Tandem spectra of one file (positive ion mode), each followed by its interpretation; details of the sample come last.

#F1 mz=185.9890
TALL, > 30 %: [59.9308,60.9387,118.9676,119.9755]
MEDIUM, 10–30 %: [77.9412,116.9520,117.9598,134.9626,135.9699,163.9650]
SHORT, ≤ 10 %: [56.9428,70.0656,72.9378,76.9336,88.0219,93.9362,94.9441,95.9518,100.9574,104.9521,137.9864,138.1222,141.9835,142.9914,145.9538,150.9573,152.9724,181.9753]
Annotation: Likely inorganic or metal-containing ion. Confidence 0.80. The spectrum may be mixed. It comes off at 42 s. CE 57.

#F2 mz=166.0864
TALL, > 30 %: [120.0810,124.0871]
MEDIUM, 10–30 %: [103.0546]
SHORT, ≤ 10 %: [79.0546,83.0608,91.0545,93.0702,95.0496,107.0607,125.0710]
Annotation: [M+H]+ of C9H11NO2, probably Phenylalanine, NC(Cc1ccccc1)C(=O)O. Confidence 0.89. The spectrum may be mixed. It comes off at 43 s. CE 57.
Assigned peaks: 120.0810 = C8H10N+ phenylalanine immonium; 103.0546 = C8H7+ loss of CH5NO2; 95.0496 = C6H7O+ loss of C3H5NO
Possible structures for C9H11NO2 [M+H]+ (probability): Phenylalanine, NC(Cc1ccccc1)C(=O)O 0.89; not listed 0.11

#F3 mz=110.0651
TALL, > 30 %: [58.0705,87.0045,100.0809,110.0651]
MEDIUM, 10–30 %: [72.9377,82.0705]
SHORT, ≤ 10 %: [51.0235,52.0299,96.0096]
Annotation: No annotation. The spectrum may be mixed. It comes off at 47 s. CE 57.

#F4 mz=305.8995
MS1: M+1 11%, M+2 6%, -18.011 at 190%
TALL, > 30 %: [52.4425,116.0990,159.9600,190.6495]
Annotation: Likely inorganic or metal-containing ion. A better scan would help confirm this. Confidence 0.78. It comes off at 52 s. CE 57.

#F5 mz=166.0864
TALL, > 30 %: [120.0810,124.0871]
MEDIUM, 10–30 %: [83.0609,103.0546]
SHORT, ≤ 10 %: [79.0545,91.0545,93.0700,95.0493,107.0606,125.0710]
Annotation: [M+H]+ of C9H11NO2, probably Phenylalanine, NC(Cc1ccccc1)C(=O)O. The spectrum may be mixed. It comes off at 67 s. CE 57.

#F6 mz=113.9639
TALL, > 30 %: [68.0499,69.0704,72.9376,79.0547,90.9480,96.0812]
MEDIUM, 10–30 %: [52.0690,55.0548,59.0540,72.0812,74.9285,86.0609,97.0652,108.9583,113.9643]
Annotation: Reads as iron adduct ion (FeC2H4NO+). Confidence 0.97. The spectrum may be mixed. It comes off at 77 s. CE 57.

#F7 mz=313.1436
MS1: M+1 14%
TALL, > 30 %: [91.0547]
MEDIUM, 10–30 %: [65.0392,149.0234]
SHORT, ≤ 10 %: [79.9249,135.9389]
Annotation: Likely Benzyl butyl phthalate, CCCCOC(=O)c1ccccc1C(=O)OCc1ccccc1 or a close isomer (C19H20O4, [M+H]+). Class: Benzene and substituted derivatives. Confidence 0.84. It comes off at 88 s. CE 57.
Assigned peaks: 149.0234 = C8H5O3+; 91.0547 = C7H7+; 65.0392 = C5H5+
Possible structures for C19H20O4 [M+H]+ (probability): Benzyl butyl phthalate, CCCCOC(=O)c1ccccc1C(=O)OCc1ccccc1 0.84; not listed 0.16

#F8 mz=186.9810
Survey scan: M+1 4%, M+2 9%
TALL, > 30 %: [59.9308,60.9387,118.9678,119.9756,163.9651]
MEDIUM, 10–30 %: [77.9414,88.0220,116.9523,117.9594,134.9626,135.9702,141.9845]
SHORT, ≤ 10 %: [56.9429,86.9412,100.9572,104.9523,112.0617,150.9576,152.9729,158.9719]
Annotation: Likely inorganic or metal-containing ion. Confidence 0.80. It comes off at 98 s. CE 57.

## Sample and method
Instrument: Thermo Q Exactive HF hybrid Orbitrap
Run type: blank
Project: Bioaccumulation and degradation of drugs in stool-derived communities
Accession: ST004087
